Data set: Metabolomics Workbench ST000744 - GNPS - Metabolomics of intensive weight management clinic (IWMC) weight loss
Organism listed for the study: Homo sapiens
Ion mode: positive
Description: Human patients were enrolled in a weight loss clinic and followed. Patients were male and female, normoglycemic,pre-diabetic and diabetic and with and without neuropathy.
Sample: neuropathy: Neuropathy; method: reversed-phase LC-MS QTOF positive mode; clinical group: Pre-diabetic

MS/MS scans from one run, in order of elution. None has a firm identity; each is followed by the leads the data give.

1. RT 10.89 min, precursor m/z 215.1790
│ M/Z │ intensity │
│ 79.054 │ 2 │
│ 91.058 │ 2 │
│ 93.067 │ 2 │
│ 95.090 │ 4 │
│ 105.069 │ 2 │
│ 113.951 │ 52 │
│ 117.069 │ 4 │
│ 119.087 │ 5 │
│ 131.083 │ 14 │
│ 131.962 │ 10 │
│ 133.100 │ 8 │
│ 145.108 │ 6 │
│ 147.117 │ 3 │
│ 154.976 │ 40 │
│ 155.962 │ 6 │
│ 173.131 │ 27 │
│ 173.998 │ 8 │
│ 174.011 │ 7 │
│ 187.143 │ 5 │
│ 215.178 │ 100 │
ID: Tentative composition C16H23+. This spectrum alone may not be enough to confirm it. Much of the strong signal is not assigned to this ion.

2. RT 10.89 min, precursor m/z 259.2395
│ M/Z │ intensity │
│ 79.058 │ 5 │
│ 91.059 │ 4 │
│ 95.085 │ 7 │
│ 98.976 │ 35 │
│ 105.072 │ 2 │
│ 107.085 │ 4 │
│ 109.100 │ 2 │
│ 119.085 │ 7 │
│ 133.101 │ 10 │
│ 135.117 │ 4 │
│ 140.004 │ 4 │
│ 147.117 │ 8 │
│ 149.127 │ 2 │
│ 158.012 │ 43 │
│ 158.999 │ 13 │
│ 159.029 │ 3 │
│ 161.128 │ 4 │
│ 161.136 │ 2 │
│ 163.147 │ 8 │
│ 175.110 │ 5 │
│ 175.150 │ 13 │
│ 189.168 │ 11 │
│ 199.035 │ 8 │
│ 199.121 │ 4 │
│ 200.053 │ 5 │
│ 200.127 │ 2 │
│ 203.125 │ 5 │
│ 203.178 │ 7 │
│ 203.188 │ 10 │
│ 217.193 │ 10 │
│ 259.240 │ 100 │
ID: Neutral losses: C3H6 to 217.193, C4H8 to 203.178. Fragments with one fitting formula: 163.147 C12H19+, 119.085 C9H11+, 95.085 C7H11+.

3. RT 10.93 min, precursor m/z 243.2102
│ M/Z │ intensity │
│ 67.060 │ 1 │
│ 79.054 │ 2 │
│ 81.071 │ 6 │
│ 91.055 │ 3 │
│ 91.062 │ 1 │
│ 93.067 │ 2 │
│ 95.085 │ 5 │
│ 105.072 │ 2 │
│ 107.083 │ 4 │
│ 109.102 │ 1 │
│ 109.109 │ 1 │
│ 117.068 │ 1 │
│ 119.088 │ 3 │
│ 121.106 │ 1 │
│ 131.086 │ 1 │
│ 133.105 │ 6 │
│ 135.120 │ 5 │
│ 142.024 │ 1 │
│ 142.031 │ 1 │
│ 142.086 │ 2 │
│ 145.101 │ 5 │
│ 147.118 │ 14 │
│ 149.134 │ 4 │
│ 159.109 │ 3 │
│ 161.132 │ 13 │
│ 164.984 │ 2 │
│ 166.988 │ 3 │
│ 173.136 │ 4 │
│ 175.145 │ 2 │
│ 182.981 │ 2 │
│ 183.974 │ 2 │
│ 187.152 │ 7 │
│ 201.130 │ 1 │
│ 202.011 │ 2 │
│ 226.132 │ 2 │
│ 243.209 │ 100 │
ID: Tentative composition C18H27+. This scan alone may not settle the call.

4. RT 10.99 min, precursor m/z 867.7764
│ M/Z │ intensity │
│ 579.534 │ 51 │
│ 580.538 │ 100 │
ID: Composition C55H104NaO5+; not identified further. Another ion of the same compound would help confirm this.

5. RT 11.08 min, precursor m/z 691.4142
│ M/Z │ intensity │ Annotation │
│ 301.141 │ 30 │ C16H22NaO4+ │
│ 369.350 │ 34 │  │
│ 370.354 │ 38 │  │
│ 413.265 │ 100 │ C24H38NaO4+ │
│ 691.417 │ 31 │ C40H60NaO8+ (precursor) │
ID: Tentative composition C40H60NaO8+. Confidence 0.68.

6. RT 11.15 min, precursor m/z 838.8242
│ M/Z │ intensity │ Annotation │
│ 537.526 │ 15 │  │
│ 551.505 │ 11 │  │
│ 565.554 │ 100 │ C37H73O3+ │
│ 579.534 │ 8 │  │
│ 821.795 │ 11 │ C53H105O5+ │
│ 838.816 │ 58 │ C53H108NO5+ (precursor) │
ID: Tentative composition C53H108NO5+.

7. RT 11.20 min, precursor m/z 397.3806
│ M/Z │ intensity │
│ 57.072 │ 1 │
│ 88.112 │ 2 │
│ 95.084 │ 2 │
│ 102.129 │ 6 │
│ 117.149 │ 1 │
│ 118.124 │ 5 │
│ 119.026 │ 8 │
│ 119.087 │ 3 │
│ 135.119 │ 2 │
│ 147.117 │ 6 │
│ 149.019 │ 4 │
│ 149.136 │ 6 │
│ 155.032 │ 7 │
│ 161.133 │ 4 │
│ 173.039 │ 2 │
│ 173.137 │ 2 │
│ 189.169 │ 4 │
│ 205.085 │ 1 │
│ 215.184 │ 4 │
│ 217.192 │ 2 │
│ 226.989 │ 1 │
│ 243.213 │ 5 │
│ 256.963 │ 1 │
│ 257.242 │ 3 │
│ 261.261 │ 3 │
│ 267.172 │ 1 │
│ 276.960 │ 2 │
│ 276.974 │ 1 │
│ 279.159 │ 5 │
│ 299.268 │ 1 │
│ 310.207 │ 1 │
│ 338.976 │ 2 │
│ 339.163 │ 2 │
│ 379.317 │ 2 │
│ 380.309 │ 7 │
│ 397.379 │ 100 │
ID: Fragments with one fitting formula: 161.133 C12H17+, 147.117 C11H15+, 88.112 C5H14N+.

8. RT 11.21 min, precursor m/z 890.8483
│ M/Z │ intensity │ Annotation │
│ 547.465 │ 6 │  │
│ 575.503 │ 21 │  │
│ 577.515 │ 15 │  │
│ 589.553 │ 12 │ C39H73O3+ │
│ 591.556 │ 84 │  │
│ 593.587 │ 76 │ C39H77O3+ │
│ 603.535 │ 23 │  │
│ 605.548 │ 4 │ C39H73O4+ │
│ 617.584 │ 100 │ C41H77O3+ │
│ 619.597 │ 19 │  │
│ 645.616 │ 26 │ C43H81O3+ │
│ 647.649 │ 6 │  │
│ 808.577 │ 5 │  │
│ 873.822 │ 10 │ C57H109O5+ │
│ 873.870 │ 6 │  │
│ 873.917 │ 4 │  │
ID: Tentative composition C57H112NO5+. Confidence 0.56.

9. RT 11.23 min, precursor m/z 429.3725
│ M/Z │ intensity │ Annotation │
│ 71.088 │ 1 │  │
│ 88.114 │ 1 │  │
│ 135.078 │ 1 │  │
│ 137.100 │ 2 │  │
│ 149.094 │ 2 │  │
│ 159.082 │ 1 │  │
│ 159.119 │ 1 │  │
│ 163.112 │ 6 │ C11H15O+ │
│ 165.091 │ 19 │ C10H13O2+ │
│ 175.111 │ 2 │ C12H15O+ │
│ 177.086 │ 1 │  │
│ 177.101 │ 1 │  │
│ 177.131 │ 2 │  │
│ 179.109 │ 1 │  │
│ 187.114 │ 1 │  │
│ 189.091 │ 1 │ C12H13O2+ │
│ 189.119 │ 1 │  │
│ 191.104 │ 5 │  │
│ 201.126 │ 1 │  │
│ 203.145 │ 2 │  │
│ 205.123 │ 3 │ C13H17O2+ │
│ 215.140 │ 1 │  │
│ 219.139 │ 2 │  │
│ 233.152 │ 2 │  │
│ 275.198 │ 2 │  │
│ 369.344 │ 4 │  │
│ 369.367 │ 1 │  │
│ 411.366 │ 1 │  │
│ 411.403 │ 1 │  │
│ 429.371 │ 100 │ C29H49O2+ (precursor) │
ID: Composition C29H49O2+; not identified further. This scan alone may not settle the call. Confidence 0.97.

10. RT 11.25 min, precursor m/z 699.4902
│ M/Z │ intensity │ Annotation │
│ 579.534 │ 18 │ C35H72NaO4+ │
│ 601.514 │ 19 │ C37H70NaO4+ │
│ 617.513 │ 1 │ C37H70NaO5+ │
│ 699.493 │ 100 │ C37H73NaO8P+ (precursor) │
ID: Likely the lipid PA 34:0 (C37H73O8P, [M+Na]+). Confidence 0.87.

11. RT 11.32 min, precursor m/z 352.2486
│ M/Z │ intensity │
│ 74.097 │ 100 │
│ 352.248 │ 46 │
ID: Composition C20H34NO4+; not identified further. This scan alone may not settle the call.

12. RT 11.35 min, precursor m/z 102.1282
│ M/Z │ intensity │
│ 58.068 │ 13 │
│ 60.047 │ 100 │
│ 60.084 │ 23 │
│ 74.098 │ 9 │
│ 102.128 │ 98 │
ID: Tentative composition C6H16N+. Much of the strong signal is not assigned to this ion.

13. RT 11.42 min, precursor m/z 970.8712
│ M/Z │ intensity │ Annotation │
│ 577.518 │ 9 │  │
│ 601.521 │ 9 │  │
│ 603.533 │ 4 │  │
│ 671.633 │ 100 │ C45H83O3+ │
│ 673.648 │ 53 │  │
│ 697.629 │ 14 │  │
│ 953.890 │ 28 │  │
ID: Tentative composition C60H117NNaO6+. Another ion of the same compound would help confirm this. Confidence 0.79.

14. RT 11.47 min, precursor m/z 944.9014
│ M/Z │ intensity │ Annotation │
│ 369.354 │ 5 │  │
│ 575.507 │ 10 │  │
│ 601.519 │ 16 │  │
│ 645.617 │ 79 │ C43H81O3+ │
│ 647.634 │ 100 │ C43H83O3+ │
│ 671.633 │ 66 │ C45H83O3+ │
│ 673.649 │ 16 │ C45H85O3+ │
│ 927.869 │ 33 │ C61H115O5+ │
ID: Tentative composition C61H118NO5+.

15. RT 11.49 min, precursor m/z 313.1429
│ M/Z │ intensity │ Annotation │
│ 91.055 │ 70 │ C7H7+ │
│ 105.028 │ 7 │  │
│ 149.022 │ 100 │ C8H5O3+ │
│ 205.084 │ 26 │  │
│ 226.986 │ 4 │  │
│ 239.070 │ 4 │ C15H11O3+ │
│ 269.034 │ 9 │  │
│ 313.143 │ 42 │ C19H21O4+ (precursor) │
ID: [M+H]+ of C19H20O4; a weak lead is Benzyl butyl phthalate, CCCCOC(=O)c1ccccc1C(=O)OCc1ccccc1 or something close to it. This spectrum alone may not be enough to confirm it. Confidence 0.56.
Structure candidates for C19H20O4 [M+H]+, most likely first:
- Benzyl butyl phthalate, CCCCOC(=O)c1ccccc1C(=O)OCc1ccccc1, p=0.56
- not listed, p=0.44
